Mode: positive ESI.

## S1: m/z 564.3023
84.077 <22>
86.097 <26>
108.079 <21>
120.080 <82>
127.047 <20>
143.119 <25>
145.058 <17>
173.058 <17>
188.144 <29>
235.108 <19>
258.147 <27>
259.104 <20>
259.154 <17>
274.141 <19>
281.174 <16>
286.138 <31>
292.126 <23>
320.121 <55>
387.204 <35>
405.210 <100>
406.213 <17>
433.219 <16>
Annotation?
Best ion formula, uncertain: C27H42N5O8+. Confidence 0.63. Elutes at 237 s.
Annotated peaks: 86.097 C5H12N+; 120.080 C8H10N+; 143.119 C7H15N2O+; 188.144 C13H18N+; 235.108 C12H15N2O3+; 258.147 C16H20NO2+; 259.104 C9H15N4O5+; 286.138 C12H20N3O5+; 405.210 C20H29N4O5+ loss of C7H13NO3

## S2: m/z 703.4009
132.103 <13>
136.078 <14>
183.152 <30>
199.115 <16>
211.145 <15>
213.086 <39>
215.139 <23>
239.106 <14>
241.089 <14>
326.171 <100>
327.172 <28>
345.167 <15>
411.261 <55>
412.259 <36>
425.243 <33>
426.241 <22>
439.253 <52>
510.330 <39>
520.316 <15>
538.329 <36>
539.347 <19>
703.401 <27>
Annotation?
Ion C35H55N6O9+, likely [M+H]+ of C35H54N6O9; structure open. This scan alone may not settle the call. Confidence 0.87. Elutes at 262 s.
Annotated peaks: 211.145 C11H19N2O2+; 215.139 C10H19N2O3+; 239.106 C16H15O2+; 412.259 C24H34N3O3+; 425.243 C25H33N2O4+; 426.241 C17H36N3O9+; 520.316 C31H42N3O4+ loss of C4H13N3O5; 703.401 precursor

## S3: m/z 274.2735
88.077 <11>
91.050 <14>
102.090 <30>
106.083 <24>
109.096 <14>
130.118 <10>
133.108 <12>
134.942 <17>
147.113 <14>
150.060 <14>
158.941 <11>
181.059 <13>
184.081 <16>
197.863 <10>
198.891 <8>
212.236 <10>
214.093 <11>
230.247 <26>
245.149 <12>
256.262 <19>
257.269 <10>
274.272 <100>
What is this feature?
Ion formula C16H36NO2+; adduct and structure open. Elutes at 334 s.

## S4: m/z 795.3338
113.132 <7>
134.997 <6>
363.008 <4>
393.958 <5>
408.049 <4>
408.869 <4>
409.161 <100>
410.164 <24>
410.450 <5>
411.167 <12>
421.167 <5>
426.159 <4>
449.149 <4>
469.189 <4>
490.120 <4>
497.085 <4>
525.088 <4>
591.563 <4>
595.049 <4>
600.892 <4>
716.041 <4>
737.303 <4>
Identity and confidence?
Best ion formula, uncertain: C44H52NaO12+. Another ion of the same compound would help confirm this. Confidence 0.72. Elutes at 340 s.
Annotated peaks: 113.132 C8H17+

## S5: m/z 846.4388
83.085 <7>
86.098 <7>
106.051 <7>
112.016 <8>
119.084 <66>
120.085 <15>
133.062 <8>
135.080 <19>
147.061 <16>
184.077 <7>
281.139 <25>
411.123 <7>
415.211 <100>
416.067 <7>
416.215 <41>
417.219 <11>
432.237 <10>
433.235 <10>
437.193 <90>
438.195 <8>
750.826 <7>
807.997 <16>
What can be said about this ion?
Best ion formula, uncertain: C48H64NO12+. Another ion of the same compound would help confirm this. Confidence 0.68. Elutes at 362 s.
Annotated peaks: 83.085 C6H11+; 106.051 C3H8NO3+; 119.084 C9H11+; 135.080 C9H11O+; 281.139 C15H21O5+; 411.123 C26H19O5+; 415.211 C24H31O6+; 432.237 C24H34NO6+; 433.235 C28H33O4+; 437.193 C26H29O6+

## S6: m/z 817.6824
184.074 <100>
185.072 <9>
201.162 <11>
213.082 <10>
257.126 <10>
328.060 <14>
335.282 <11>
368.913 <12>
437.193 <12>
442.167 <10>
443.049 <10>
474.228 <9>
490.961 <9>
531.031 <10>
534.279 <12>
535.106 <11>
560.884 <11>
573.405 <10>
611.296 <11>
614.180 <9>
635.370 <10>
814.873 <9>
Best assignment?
Likely the lipid PC O-38:2 (C46H90NO7P, [M+NH4]+). This scan alone may not settle the call. Confidence 0.70. Elutes at 377 s.
Annotated peaks: 201.162 C15H21+

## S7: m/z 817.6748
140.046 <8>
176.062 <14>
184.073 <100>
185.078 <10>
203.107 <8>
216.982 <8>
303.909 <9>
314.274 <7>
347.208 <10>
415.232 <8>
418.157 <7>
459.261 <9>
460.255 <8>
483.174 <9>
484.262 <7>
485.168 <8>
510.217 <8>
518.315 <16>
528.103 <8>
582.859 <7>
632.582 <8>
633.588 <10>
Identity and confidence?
A weak lead: PC O-38:2, C46H90NO7P, [M+NH4]+. This scan alone may not settle the call. Confidence 0.69. Elutes at 398 s.
Annotated peaks: 140.046 C3H11NO3P+; 203.107 C13H15O2+

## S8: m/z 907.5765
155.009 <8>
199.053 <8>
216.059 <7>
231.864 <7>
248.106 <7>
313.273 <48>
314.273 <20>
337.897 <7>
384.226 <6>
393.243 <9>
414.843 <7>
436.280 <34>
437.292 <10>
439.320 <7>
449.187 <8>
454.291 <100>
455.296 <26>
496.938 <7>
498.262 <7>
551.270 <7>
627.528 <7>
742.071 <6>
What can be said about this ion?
Best ion formula, uncertain: C42H89N2O14P2+. Confidence 0.60. Elutes at 402 s.
Annotated peaks: 551.270 C22H49O11P2+

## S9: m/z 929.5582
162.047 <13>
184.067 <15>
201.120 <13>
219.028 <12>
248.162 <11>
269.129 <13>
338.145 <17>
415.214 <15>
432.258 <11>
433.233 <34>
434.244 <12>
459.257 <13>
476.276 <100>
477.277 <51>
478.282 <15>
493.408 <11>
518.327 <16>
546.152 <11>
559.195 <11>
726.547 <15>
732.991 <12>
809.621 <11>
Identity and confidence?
Best ion formula, uncertain: C42H88N2NaO14P2+. Another ion of the same compound would help confirm this. Confidence 0.78. Elutes at 402 s.
Annotated peaks: 201.120 C7H18N2NaO3+

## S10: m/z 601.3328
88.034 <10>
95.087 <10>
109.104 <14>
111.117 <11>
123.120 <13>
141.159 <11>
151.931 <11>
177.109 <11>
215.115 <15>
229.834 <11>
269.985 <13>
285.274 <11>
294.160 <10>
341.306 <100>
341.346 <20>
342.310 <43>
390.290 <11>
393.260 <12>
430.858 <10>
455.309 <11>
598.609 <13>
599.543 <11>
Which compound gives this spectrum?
Best ion formula, uncertain: C27H54O12P+. Confidence 0.69. Elutes at 419 s.
Annotated peaks: 111.117 C8H15+; 341.306 C21H41O3+; 455.309 C22H48O7P+ loss of C5H6O5

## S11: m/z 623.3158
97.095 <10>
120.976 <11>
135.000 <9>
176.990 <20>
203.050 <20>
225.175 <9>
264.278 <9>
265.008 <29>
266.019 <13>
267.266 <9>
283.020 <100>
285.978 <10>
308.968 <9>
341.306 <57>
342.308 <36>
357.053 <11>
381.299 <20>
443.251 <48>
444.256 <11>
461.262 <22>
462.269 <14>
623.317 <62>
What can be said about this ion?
A weak lead: LPI 18:0, C27H53O12P, [M+Na]+. Confidence 0.58. Elutes at 427 s.
Annotated peaks: 120.976 C2HO6+; 267.266 C18H35O+; 341.306 C21H41O3+; 357.053 C9H19NaO11P+; 443.251 C21H41NaO6P+ loss of C6H12O6; 461.262 C21H43NaO7P+ loss of C6H10O5; 623.317 precursor

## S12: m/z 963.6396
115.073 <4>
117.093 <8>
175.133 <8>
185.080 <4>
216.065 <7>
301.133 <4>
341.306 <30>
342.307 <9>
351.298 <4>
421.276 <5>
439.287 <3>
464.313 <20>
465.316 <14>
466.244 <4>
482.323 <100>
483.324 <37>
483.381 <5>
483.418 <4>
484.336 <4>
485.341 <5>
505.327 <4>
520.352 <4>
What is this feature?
Best ion formula, uncertain: C46H97N2O14P2+. This scan alone may not settle the call. Confidence 0.69. Elutes at 440 s.
Annotated peaks: 175.133 C9H19O3+; 216.065 C12H10NO3+

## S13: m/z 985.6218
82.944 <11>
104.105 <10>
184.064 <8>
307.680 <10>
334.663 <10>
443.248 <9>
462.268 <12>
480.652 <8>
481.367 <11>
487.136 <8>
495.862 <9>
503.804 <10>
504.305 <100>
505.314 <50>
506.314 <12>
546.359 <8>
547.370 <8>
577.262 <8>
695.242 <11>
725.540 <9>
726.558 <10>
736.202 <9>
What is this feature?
Best ion formula, uncertain: C46H96N2NaO14P2+. This scan alone may not settle the call. Confidence 0.77. Elutes at 443 s.

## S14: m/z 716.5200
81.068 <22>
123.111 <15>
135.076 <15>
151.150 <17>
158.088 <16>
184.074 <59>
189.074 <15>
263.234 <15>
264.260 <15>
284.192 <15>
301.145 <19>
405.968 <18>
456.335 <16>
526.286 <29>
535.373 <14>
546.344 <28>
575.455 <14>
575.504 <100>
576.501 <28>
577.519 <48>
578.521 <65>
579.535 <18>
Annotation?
Best ion formula, uncertain: C39H75NO8P+. Likely class: Glycerophospholipids. Confidence 0.83. Elutes at 443 s.
Annotated peaks: 81.068 C6H9+; 189.074 C8H13O5+; 535.373 C28H56O7P+ loss of C11H19NO; 575.455 C36H64O3P+ loss of C3H11NO5; 575.504 C37H67O4+ loss of C2H8NO4P; 577.519 C37H69O4+ loss of C2H6NO4P; 579.535 C37H71O4+ loss of C2H4NO4P

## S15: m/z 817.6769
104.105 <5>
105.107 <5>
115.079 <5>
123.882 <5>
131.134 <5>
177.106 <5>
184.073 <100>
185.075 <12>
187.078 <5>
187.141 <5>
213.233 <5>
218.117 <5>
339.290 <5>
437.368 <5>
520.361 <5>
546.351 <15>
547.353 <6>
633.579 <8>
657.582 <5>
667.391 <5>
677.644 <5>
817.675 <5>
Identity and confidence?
Best ion formula, uncertain: C46H94N2O7P+. Confidence 0.75. Elutes at 444 s.
Annotated peaks: 213.233 C13H29N2+; 218.117 C13H16NO2+; 437.368 C26H49N2O3+; 657.582 C43H77O4+ loss of C3H17N2O3P; 817.675 precursor

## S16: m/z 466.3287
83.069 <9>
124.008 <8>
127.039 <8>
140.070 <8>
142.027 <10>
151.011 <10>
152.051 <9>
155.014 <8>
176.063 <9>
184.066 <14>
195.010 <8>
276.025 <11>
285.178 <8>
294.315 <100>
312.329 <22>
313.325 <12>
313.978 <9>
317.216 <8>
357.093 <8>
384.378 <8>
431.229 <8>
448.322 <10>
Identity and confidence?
A weak lead: LPE O-18:1, C23H48NO6P, [M+H]+. Confidence 0.58. Elutes at 455 s.
Annotated peaks: 127.039 C6H7O3+; 140.070 C7H10NO2+; 294.315 C20H40N+ loss of C3H9O6P

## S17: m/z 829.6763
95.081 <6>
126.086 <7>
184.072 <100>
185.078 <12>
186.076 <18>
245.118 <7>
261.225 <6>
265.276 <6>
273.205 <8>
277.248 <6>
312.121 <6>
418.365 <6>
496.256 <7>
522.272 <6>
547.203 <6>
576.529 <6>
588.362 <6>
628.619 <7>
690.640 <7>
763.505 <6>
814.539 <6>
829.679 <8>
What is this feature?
Best ion formula, uncertain: C47H94N2O7P+. Confidence 0.75. Elutes at 455 s.
Annotated peaks: 273.205 C15H29O4+; 277.248 C14H33N2O3+; 418.365 C27H48NO2+; 690.640 C44H84NO4+ loss of C3H10NO3P; 829.679 precursor

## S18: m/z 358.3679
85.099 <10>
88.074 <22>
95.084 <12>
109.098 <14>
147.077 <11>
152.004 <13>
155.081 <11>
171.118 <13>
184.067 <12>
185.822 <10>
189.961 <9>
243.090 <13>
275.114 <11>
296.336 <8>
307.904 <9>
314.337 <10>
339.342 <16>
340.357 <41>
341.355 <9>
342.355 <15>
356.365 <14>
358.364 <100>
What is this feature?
Ion formula C22H48NO2+; adduct and structure open. Elutes at 457 s.

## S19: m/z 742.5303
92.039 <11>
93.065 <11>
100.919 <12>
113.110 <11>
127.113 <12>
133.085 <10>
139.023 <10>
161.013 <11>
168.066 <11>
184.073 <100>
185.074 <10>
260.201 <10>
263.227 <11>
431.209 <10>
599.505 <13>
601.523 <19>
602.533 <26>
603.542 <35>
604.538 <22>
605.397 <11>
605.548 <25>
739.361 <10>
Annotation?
Best ion formula, uncertain: C41H77NO8P+. This scan alone may not settle the call. Confidence 0.79. Elutes at 457 s.
Annotated peaks: 168.066 C8H10NO3+; 260.201 C17H26NO+; 599.505 C39H67O4+ loss of C2H10NO4P; 605.548 C39H73O4+ loss of C2H4NO4P

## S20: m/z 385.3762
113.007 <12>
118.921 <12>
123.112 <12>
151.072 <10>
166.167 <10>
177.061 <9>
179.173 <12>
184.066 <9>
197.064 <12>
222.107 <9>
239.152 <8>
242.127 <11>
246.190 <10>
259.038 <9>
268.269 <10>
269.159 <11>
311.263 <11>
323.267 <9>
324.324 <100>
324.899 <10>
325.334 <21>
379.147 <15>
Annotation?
Best ion formula, uncertain: C23H49N2O2+. This scan alone may not settle the call. Confidence 0.71. Elutes at 459 s.
Annotated peaks: 324.324 C21H42NO+ loss of C2H7NO
Possible structures for C23H48N2O2 [M+H]+ (probability): N,N-dimethyl-3-(octadecanoylamino)propan-1-amine oxide, CCCCCCCCCCCCCCCCCC(=O)NCCC[N+](C)(C)[O-], p=31%; something else, p=69%

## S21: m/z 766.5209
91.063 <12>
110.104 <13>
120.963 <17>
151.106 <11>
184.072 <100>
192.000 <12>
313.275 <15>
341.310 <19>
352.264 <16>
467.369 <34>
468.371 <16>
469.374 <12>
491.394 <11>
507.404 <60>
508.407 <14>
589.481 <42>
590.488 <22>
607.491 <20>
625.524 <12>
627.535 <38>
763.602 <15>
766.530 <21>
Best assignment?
Precursor loses C6H8O6 to 590.488. Low-mass fragments fit 151.106 C5H15N2O3+. Elutes at 468 s.

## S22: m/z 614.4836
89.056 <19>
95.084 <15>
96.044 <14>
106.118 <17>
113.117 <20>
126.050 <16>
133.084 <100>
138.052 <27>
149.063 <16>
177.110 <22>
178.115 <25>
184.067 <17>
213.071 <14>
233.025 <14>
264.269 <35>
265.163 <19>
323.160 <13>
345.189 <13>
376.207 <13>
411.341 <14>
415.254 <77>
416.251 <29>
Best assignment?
Best ion formula, uncertain: C31H68NO10+. Much of the strong signal is not assigned to this ion. Elutes at 469 s.

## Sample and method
Species named by the depositors: Homo sapiens
Mass spectrometer: maXis
Preparation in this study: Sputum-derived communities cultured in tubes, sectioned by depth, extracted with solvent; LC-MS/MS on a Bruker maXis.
Treatment: tobramycin
Material: sputum culture section
Data set: 3D WinCF Tubes
